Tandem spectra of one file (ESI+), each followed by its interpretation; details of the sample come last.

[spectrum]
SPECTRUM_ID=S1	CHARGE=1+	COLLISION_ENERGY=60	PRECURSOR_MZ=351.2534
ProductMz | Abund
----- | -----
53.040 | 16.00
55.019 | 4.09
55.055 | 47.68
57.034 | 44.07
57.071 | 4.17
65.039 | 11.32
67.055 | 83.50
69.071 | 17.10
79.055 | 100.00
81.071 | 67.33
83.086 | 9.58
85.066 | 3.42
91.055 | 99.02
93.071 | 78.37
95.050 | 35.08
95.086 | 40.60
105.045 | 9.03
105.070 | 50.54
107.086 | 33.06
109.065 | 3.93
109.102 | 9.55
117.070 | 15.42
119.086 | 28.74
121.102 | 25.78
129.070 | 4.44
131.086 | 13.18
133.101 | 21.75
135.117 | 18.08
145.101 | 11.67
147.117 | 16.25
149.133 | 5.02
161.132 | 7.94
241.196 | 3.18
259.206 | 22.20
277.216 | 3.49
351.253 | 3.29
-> Fragments: 91.055 C7H7+, 79.055 C6H7+, 67.055 C5H7+. Likely formula C21H34O4 ([M+H]+, ion C21H35O4+). Likely class: Fatty Acyls. Elutes at 410 s.

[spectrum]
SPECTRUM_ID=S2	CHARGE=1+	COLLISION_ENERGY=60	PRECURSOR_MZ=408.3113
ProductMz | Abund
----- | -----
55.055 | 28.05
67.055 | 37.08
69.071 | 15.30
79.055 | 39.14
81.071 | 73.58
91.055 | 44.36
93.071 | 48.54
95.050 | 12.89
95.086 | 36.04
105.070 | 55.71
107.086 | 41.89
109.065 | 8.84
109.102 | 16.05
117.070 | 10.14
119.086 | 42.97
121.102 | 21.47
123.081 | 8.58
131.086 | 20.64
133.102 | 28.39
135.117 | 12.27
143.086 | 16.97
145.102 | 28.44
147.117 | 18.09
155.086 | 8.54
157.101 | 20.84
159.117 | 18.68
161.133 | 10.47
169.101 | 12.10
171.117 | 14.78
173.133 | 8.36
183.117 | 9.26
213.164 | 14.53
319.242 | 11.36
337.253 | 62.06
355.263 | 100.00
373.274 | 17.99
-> Likely formula C24H38O4 ([M+NH4]+, ion C24H42NO4+). Likely class: Steroids and steroid derivatives. Elutes at 412 s.
Ranked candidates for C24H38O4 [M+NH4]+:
Apocholic acid, CC(CCC(=O)O)C1CCC2=C3CCC4CC(O)CCC4(C)C3CC(O)C21C 30%
7alpha-hydroxy-3-oxo-5beta-cholan-24-oate, CC(CCC(=O)O)C1CCC2C3C(O)CC4CC(=O)CCC4(C)C3CCC12C 15%
other 55%

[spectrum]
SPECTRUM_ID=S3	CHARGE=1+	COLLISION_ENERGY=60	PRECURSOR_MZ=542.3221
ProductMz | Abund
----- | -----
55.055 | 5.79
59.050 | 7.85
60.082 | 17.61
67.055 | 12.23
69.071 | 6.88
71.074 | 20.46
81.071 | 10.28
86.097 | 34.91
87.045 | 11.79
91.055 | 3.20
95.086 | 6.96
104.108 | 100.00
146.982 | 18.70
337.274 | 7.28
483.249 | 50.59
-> Fragments: 146.982 C2H5NaO4P+, 104.108 C5H14NO+, 86.097 C5H12N+, 60.082 C3H10N+. Likely formula C26H50NO7P ([M+Na]+, ion C26H50NNaO7P+). Elutes at 412 s.

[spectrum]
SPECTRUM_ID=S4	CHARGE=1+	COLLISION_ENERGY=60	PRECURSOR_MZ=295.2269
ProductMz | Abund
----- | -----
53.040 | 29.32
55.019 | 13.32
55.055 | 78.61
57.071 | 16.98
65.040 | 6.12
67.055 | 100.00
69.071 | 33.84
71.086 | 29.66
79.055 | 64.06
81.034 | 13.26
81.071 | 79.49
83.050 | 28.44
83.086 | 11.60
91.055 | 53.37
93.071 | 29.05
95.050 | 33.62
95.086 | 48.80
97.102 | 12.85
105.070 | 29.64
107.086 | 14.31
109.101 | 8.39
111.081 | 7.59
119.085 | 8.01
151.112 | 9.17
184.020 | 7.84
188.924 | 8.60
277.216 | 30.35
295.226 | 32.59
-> Peaks explained: 95.086 C7H11+, 91.055 C7H7+, 81.071 C6H9+, 79.055 C6H7+, 67.055 C5H7+, 55.055 C4H7+. Likely formula C18H30O3 ([M+H]+, ion C18H31O3+). Elutes at 417 s.

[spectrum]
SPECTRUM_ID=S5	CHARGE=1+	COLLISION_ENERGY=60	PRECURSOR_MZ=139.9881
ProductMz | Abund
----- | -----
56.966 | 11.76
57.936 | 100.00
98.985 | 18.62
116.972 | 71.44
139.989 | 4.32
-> Reads as inorganic or metal-containing ion. Elutes at 417 s.

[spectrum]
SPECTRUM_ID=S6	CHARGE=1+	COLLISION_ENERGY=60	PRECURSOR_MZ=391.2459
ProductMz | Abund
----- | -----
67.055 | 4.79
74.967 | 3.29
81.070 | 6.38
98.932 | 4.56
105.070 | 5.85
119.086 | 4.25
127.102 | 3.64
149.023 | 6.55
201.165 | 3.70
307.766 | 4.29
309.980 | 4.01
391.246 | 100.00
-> Ion formula probably C21H36NaO5+. A better scan would help confirm this. Elutes at 419 s.

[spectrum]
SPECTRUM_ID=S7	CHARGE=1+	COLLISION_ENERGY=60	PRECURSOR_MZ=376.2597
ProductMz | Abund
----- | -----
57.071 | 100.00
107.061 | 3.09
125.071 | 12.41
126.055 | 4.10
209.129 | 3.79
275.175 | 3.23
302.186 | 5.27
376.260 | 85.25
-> Assigned ions: 126.055 C6H8NO2+, 125.071 C6H9N2O+, 57.071 C4H9+. Tentatively CC(C)(C)C(=O)Nc1cc(NC(=O)C(C)(C)C)cc(NC(=O)C(C)(C)C)c1 or a related isomer (C21H33N3O3, [M+H]+). Elutes at 421 s.
Ranked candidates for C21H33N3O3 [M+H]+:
CC(C)(C)C(=O)Nc1cc(NC(=O)C(C)(C)C)cc(NC(=O)C(C)(C)C)c1 39%
CC(C)CC(=O)Nc1cc(NC(=O)C(C)(C)C)cc(NC(=O)C(C)(C)C)c1 7%
CC(C)(C)C(=O)Nc1cccc(NC(=O)C(C)(C)C)c1NC(=O)C(C)(C)C 3%
CC(C)(C)C(=O)Nc1ccc(NC(=O)C(C)(C)C)c(NC(=O)C(C)(C)C)c1 3%
other 48%

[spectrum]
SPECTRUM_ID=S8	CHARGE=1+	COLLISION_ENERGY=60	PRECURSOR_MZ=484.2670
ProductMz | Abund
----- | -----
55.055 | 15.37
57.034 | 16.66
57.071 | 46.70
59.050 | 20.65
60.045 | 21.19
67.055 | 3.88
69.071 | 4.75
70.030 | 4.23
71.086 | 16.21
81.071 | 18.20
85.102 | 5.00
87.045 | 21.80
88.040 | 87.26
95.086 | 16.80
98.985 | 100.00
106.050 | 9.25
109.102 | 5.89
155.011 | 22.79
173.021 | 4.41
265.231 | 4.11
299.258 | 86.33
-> Peaks explained: 98.985 H4O4P+, 88.040 C3H6NO2+. Tentatively the lipid LPS 15:0 (C21H42NO9P, [M+H]+). Elutes at 426 s.

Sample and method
Mass spectrometer: Thermo Q Exactive Orbitrap
Run type: pooled QC
Sample metadata: material: Feces; chromatography: Reversed phase; ACQUITY UPLC HSS T3 (100 x 2.1mm, 1.8um); duration: 2 weeks
Study: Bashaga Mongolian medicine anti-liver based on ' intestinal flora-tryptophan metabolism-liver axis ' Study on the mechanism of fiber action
